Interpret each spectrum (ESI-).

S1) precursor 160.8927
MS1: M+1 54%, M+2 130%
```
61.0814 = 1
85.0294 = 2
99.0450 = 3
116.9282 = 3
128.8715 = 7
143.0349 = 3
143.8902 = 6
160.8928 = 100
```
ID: No annotation. Eluted at 413 s. CE 40.

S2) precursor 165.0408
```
74.9908 = 7
75.0088 = 17 "C2H3O3-"
121.0294 = 28
147.8925 = 8
149.0095 = 100 "C4H5O6-"
165.0412 = 30 "C5H9O6- precursor"
```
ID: Best ion formula, uncertain: C5H9O6-. Another ion of the same compound would help confirm this. (p = 0.67) The spectrum may be mixed. Eluted at 413 s. CE 40.

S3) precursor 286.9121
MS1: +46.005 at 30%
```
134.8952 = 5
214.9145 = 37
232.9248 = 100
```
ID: Likely inorganic or metal-containing ion. (p = 0.65). Eluted at 413 s. CE 40.

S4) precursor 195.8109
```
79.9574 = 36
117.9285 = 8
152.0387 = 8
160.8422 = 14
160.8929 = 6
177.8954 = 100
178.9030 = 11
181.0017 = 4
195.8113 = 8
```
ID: Likely inorganic or metal-containing ion. (p = 0.80) The spectrum may be mixed. Eluted at 414 s. CE 40.

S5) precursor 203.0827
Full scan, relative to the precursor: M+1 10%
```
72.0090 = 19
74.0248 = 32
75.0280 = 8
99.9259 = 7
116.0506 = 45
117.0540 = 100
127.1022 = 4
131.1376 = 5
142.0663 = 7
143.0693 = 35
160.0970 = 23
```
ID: Composition C11H11N2O2-; not identified further. This scan alone may not settle the call. Some main peaks are unassigned, so the spectrum may be mixed. Eluted at 414 s. CE 40.

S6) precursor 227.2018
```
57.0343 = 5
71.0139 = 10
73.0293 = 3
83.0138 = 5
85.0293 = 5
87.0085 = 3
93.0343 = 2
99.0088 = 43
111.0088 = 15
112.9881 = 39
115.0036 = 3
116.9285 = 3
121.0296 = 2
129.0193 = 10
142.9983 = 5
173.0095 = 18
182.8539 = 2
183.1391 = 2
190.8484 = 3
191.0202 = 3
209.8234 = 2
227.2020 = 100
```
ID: C14H27O2-; most likely C14H28O2 as [M-H]-. No structure assigned. Some main peaks are unassigned, so the spectrum may be mixed. The spectrum may be mixed. Eluted at 414 s. CE 40.

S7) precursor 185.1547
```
121.0376 = 3
135.9451 = 6
141.0925 = 7 "C8H13O2-"
141.1287 = 3 "C9H17O-"
185.1547 = 100 "C11H21O2- precursor"
```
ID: C11H21O2-; most likely C11H22O2 as [M-H]-. No structure assigned. (p = 0.87). Eluted at 414 s. CE 40.

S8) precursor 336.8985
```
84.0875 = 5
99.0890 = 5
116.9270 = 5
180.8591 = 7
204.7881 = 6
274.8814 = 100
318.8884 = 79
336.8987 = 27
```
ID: Likely inorganic or metal-containing ion. This scan alone may not settle the call. (p = 0.78). Eluted at 414 s. CE 40.

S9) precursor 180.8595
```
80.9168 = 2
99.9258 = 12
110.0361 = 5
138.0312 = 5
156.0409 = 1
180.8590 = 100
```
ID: No annotation. The spectrum may be mixed. Eluted at 414 s. CE 40.

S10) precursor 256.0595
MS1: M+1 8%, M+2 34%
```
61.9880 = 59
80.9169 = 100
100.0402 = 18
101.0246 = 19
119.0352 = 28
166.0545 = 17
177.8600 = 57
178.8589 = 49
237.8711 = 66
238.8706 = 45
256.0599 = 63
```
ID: No annotation. Eluted at 415 s. CE 40.

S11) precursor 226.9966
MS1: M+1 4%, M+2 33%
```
57.0342 = 11 "C3H5O-"
59.0135 = 5 "C2H3O2-"
71.0138 = 27 "C3H3O2-"
73.0295 = 4 "C3H5O2-"
83.0137 = 10 "C4H3O2-"
85.0293 = 10 "C4H5O2-"
99.0088 = 100 "C4H3O3-"
111.0089 = 31 "C5H3O3-"
112.9881 = 92 "C4HO4-"
116.9287 = 11
129.0192 = 15 "C5H5O4-"
142.9985 = 10 "C5H3O5-"
173.0094 = 30 "C6H5O6-"
190.8487 = 17
191.0205 = 8 "C6H7O7-"
209.8233 = 6
226.9975 = 18 "C6H8ClO7- precursor"
```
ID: C6H8ClO7-; most likely C6H9ClO7 as [M-H]-. No structure assigned. (p = 0.80). Eluted at 415 s. CE 40.
Chance of each structure: O=C1OC(C(O)CO)C2(O)OC12O as [M+Cl]- (8%) | 5-[(1S)-1,2-dihydroxyethyl]-4-hydroperoxyoxolane-2,3-dione, O=C1OC(C(O)CO)C(OO)C1=O as [M+Cl]- (7%) | 5-[(1S)-1,2-dihydroxyethyl]-3,3-dihydroxyoxolane-2,4-dione, O=C1OC(C(O)CO)C(=O)C1(O)O as [M+Cl]- (6%) | O=C(O)C(O)C(O)C(Cl)C(O)C(=O)O as [M-H]- (in silico) (4%) | none of these (75%)

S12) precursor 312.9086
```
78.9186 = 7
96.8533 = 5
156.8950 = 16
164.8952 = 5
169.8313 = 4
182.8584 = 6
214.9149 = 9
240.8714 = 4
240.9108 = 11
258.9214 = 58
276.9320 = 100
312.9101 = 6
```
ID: Reads as silver adduct ion (AgC8H4N3O2S-). (p = 0.55). Eluted at 415 s. CE 40.

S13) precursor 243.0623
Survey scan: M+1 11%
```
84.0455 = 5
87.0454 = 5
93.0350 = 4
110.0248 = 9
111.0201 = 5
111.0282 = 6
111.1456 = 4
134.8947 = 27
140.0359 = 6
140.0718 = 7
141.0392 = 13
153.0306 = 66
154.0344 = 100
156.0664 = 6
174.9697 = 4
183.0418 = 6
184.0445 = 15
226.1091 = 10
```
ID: Composition C9H11N2O6-; not identified further. Eluted at 415 s. CE 40.

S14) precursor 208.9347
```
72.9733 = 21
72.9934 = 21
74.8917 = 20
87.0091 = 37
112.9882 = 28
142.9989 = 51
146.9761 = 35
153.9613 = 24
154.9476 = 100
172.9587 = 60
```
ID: Neutral losses: HCl to 172.9587. Eluted at 416 s. CE 40.

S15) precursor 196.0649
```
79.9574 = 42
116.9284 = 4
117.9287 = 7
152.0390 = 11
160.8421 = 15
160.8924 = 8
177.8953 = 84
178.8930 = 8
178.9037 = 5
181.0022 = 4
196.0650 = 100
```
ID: Composition C6H14NO4S-; not identified further. The spectrum may be mixed. Eluted at 416 s. CE 40.

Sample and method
Instrument: Thermo Q Exactive HF-X Orbitrap
Run type: pooled QC
Method: negative ion data-dependent MS/MS
Sample: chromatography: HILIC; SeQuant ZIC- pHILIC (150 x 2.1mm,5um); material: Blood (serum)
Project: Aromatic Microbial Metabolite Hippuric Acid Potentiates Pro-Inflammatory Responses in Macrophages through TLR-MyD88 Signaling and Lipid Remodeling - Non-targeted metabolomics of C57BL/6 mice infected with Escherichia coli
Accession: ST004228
